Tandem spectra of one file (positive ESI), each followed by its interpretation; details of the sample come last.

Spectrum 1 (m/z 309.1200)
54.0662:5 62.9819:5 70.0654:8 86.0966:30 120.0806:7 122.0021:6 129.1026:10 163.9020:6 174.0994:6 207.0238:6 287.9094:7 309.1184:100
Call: Low-mass fragments fit 129.1026 C6H13N2O+, 120.0806 C8H10N+, 86.0966 C5H12N+, 70.0654 C4H8N+. Commonly read as 120.0806 (phenylalanine immonium), 86.0966 (leucine or isoleucine immonium), 70.0654 (proline immonium), though other structures fit. Observed at 1.6 min.

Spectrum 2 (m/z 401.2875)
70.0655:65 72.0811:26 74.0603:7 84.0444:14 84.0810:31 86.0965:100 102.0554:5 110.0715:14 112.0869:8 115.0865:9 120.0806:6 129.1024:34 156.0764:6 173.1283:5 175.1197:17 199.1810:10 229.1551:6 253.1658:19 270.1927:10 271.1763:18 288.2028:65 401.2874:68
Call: [M+H]+ of C18H36N6O4; a weak lead is Ile-Arg-Leu, CCC(C)C(N)C(=O)NC(CCCN=C(N)N)C(=O)NC(CC(C)C)C(=O)O or something close to it. Observed at 2.3 min.
Peak assignments: 401.2874 C18H37N6O4+ precursor; 288.2028 C12H26N5O3+; 271.1763 C12H23N4O3+; 270.1927 C12H24N5O2+; 253.1658 C12H21N4O2+; 229.1551 C11H21N2O3+; 199.1810 C11H23N2O+; 175.1197 C6H15N4O2+; 173.1283 C8H17N2O2+; 156.0764 C6H10N3O2+; 129.1024 C6H13N2O+; 120.0806 C8H10N+; 115.0865 C5H11N2O+; 112.0869 C5H10N3+; 110.0715 C5H8N3+; 102.0554 C4H8NO2+; 86.0965 C5H12N+; 84.0810 C5H10N+; 84.0444 C4H6NO+; 74.0603 C3H8NO+; 72.0811 C4H10N+; 70.0655 C4H8N+

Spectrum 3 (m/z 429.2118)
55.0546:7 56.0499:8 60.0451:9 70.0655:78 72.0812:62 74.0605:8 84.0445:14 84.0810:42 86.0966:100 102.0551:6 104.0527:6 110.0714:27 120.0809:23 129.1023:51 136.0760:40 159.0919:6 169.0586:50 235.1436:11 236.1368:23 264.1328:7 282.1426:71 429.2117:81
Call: [M+Na]+ of C20H30N4O5; a weak lead is Leu-Gln-Phe, CC(C)CC(N)C(=O)NC(CCC(N)=O)C(=O)NC(Cc1ccccc1)C(=O)O or something close to it. This ion alone may not settle the call. Observed at 2.9 min.
Peak assignments: 429.2117 C20H30N4NaO5+ precursor; 282.1426 C11H21N3NaO4+; 264.1328 C11H19N3NaO3+; 236.1368 C10H19N3NaO2+; 235.1436 C13H19N2O2+; 169.0586 C5H10N2NaO3+; 159.0919 C10H11N2+; 136.0760 C8H10NO+; 129.1023 C6H13N2O+; 120.0809 C8H10N+; 110.0714 C5H8N3+; 102.0551 C4H8NO2+; 86.0966 C5H12N+; 84.0810 C5H10N+; 84.0445 C4H6NO+; 74.0605 C3H8NO+; 72.0812 C4H10N+; 70.0655 C4H8N+; 60.0451 C2H6NO+; 56.0499 C3H6N+; 55.0546 C4H7+

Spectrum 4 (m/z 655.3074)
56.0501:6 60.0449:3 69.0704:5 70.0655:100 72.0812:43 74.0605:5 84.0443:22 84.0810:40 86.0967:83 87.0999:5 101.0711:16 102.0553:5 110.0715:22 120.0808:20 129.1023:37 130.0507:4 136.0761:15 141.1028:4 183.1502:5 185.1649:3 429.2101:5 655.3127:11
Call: Likely formula C30H44N6O9 ([M+Na]+, ion C30H44N6NaO9+). This ion alone may not settle the call. Observed at 2.9 min.
Peak assignments: 655.3127 C30H44N6NaO9+ precursor; 183.1502 C10H19N2O+; 141.1028 C7H13N2O+; 136.0761 C8H10NO+; 129.1023 C6H13N2O+; 120.0808 C8H10N+; 110.0715 C5H8N3+; 102.0553 C4H8NO2+; 101.0711 C4H9N2O+; 86.0967 C5H12N+; 84.0810 C5H10N+; 84.0443 C4H6NO+; 74.0605 C3H8NO+; 72.0812 C4H10N+; 70.0655 C4H8N+; 69.0704 C5H9+; 56.0501 C3H6N+

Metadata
Sample origin: Mus musculus
Acquired on: Q Exactive
Material: stomach
Extract: methanol-water (1:1)
Method: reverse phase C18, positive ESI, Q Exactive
Data set: ABX 3D Mouse Plates 1-16
Repository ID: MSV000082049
